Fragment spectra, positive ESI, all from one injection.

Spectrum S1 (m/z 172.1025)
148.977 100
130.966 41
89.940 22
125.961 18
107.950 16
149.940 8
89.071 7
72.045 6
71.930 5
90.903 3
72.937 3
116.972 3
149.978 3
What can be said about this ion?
No formula scored well. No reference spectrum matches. tR 1.7 min.

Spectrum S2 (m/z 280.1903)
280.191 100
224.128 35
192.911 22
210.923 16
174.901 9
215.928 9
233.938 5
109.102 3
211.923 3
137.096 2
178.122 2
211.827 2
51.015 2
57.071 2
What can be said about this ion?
Ion formula C16H26NO3+; adduct and structure open. This scan alone may not settle the call. tR 6.2 min.

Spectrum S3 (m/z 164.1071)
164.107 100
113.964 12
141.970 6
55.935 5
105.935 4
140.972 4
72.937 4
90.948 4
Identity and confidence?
Tentative composition C10H14NO+. tR 0.5 min.

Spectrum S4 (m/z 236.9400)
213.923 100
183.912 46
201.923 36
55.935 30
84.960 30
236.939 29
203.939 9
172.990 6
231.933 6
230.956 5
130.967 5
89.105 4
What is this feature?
Likely inorganic or metal-containing ion. tR 12.0 min.

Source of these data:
Mass spectrometer: Q Exactive
This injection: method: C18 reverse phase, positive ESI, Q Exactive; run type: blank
Dataset: ABX 3D Mouse Plates 17-21
Tags: Antibiotics, mouse models
Accession: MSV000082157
